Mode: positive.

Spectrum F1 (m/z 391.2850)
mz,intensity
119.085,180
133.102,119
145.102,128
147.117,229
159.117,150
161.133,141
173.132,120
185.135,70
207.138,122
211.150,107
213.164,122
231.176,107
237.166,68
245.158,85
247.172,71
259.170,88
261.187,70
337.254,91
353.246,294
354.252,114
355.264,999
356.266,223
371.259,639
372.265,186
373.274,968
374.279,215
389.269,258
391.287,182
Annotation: Tentatively cholic acid, CC(CCC(=O)O)C1CCC2C3C(O)CC4CC(O)CCC4(C)C3CC(O)C12C or a related isomer (C24H40O5, [M+H-H2O]+). Eluted at 336 s.

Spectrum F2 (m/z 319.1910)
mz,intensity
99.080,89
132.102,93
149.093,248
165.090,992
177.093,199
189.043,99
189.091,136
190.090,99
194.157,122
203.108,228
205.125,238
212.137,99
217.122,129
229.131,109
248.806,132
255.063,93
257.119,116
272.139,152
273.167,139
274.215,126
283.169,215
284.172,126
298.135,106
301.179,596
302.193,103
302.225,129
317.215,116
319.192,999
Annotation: Precursor loses H2O to 301.179, 2 H2O to 283.169. Low-mass fragments fit 132.102 C6H14NO2+, 99.080 C6H11O+. Eluted at 336 s.

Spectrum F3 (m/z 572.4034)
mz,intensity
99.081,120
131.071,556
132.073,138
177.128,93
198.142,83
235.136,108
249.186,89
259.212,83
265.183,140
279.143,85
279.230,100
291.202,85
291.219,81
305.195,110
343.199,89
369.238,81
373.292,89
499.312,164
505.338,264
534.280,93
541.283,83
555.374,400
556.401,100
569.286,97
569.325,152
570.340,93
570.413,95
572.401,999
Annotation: Ion formula probably C27H58NO11+. This scan alone may not settle the call. Confidence 0.73. Eluted at 345 s.
Peaks:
  572.401: C27H58NO11+ precursor
  555.374: C27H55O11+ loss of NH3
  505.338: C26H49O9+ loss of CH9NO2
  499.312: C23H47O11+ loss of C4H11N
  305.195: C15H29O6+
  291.219: C18H29NO2+•
  279.230: C18H31O2+
  279.143: C12H23O7+
  131.071: C6H11O3+
  99.081: C6H11O+

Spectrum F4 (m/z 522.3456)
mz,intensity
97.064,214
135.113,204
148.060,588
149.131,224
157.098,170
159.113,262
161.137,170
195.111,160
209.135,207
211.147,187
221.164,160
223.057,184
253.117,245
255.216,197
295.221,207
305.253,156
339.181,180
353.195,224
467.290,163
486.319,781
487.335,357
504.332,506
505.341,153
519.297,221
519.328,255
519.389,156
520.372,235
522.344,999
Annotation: Ion formula probably C29H48NO7+. This scan alone may not settle the call. Eluted at 346 s.

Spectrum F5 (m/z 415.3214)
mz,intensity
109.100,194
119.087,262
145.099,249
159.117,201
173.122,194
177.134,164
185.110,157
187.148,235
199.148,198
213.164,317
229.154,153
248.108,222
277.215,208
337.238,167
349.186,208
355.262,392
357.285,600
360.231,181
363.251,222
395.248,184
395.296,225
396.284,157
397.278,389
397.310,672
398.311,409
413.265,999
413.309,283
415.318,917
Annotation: The ion is C27H43O3+. Much of the strong signal is not assigned to this ion. Eluted at 348 s.

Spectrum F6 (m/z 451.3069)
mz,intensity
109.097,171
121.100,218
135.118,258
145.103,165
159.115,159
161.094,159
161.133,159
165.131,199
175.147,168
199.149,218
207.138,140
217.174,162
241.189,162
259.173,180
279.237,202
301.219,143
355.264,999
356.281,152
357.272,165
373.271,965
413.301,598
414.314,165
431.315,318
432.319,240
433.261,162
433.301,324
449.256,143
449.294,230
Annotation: Ion formula probably C26H43O6+. Much of the strong signal is not assigned to this ion. Eluted at 348 s.

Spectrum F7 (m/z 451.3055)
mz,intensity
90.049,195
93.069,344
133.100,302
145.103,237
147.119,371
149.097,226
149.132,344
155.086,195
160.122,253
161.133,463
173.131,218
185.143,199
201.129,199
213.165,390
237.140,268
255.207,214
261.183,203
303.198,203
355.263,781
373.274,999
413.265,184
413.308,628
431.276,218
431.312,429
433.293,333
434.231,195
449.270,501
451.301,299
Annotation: Ion formula probably C26H43O6+. Eluted at 349 s.

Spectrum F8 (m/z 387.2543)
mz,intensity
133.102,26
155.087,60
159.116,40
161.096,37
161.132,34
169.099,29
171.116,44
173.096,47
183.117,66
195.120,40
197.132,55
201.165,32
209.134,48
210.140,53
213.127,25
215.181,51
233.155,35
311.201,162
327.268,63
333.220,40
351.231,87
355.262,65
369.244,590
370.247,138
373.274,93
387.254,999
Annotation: The ion is C24H35O4+. This scan alone may not settle the call. Eluted at 351 s.

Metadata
Sample origin: Mus musculus
MS platform: maXis
Preparation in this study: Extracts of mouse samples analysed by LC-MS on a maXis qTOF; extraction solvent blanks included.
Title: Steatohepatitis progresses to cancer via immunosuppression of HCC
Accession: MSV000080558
